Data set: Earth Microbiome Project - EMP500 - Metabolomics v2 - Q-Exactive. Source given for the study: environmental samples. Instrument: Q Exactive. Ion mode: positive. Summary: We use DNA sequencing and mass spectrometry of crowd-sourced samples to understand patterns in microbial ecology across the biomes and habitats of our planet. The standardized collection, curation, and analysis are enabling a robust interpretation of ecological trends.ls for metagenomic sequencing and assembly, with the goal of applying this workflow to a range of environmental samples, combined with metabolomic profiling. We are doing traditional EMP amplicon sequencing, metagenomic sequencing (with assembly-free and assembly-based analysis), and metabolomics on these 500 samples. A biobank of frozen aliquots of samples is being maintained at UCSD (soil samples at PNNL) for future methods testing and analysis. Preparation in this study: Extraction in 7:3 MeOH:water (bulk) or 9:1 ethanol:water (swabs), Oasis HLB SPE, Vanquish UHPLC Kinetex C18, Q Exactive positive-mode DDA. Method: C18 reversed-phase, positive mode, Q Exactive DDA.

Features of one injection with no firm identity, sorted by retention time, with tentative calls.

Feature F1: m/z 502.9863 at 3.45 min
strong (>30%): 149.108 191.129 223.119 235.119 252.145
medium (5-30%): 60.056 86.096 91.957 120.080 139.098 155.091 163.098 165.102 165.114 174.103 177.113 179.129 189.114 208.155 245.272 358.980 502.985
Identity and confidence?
Low-mass fragments fit 174.103 C10H12N3+, 165.114 C8H13N4+, 165.102 C9H13N2O+, 163.098 C8H11N4+, 149.108 C9H13N2+, 139.098 C6H11N4+, 120.080 C8H10N+, 86.096 C5H12N+.

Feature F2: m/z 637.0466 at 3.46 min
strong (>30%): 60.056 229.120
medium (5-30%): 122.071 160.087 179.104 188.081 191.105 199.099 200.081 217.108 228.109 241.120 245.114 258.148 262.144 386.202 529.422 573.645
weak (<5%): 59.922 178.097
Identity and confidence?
Low-mass fragments fit 160.087 C9H10N3+, 122.071 C6H8N3+.

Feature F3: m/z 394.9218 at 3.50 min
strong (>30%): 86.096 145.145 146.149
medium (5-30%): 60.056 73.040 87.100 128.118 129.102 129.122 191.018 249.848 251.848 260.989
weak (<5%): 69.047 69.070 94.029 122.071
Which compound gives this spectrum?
Low-mass fragments fit 145.145 C6H17N4+, 129.102 C6H13N2O+, 128.118 C6H14N3+, 86.096 C5H12N+, 73.040 C2H5N2O+. Often a marker: 86.096 (leucine or isoleucine immonium); isomers are possible.

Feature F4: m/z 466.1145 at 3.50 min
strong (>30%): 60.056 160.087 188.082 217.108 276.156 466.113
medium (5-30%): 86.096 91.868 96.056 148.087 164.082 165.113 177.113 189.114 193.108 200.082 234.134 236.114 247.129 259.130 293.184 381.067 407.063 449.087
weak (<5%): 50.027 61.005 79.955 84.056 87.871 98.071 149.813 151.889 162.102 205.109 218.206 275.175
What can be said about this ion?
Mass differences fit NH3 to 449.087. Low-mass fragments fit 165.113 C8H13N4+, 160.087 C9H10N3+, 148.087 C8H10N3+, 96.056 C4H6N3+, 86.096 C5H12N+.

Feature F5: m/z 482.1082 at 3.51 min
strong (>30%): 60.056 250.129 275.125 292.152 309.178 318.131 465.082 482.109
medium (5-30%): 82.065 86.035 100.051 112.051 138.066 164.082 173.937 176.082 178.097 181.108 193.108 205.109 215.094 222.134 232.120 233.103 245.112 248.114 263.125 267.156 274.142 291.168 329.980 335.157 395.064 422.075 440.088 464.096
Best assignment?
Mass differences fit NH3 to 465.082. Low-mass fragments fit 138.066 C6H8N3O+, 112.051 C4H6N3O+, 100.051 C3H6N3O+, 82.065 C5H8N+.

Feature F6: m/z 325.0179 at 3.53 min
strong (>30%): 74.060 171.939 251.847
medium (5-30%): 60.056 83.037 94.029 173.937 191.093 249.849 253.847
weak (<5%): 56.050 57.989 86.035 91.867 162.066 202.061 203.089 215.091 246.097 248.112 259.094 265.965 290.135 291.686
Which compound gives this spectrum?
Low-mass fragments fit 94.029 C5H4NO+, 74.060 C3H8NO+.

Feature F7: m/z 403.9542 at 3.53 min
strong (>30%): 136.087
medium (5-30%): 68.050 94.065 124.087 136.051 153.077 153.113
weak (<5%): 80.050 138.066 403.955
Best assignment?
Low-mass fragments fit 153.113 C7H13N4+, 153.077 C6H9N4O+, 136.087 C7H10N3+, 124.087 C6H10N3+, 94.065 C6H8N+, 68.050 C4H6N+.

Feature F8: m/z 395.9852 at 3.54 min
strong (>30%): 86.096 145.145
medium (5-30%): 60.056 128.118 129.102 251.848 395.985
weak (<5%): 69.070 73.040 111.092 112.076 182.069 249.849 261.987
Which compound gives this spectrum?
Low-mass fragments fit 145.145 C6H17N4+, 129.102 C6H13N2O+, 128.118 C6H14N3+, 86.096 C5H12N+. Often a marker: 86.096 (leucine or isoleucine immonium); isomers are possible.
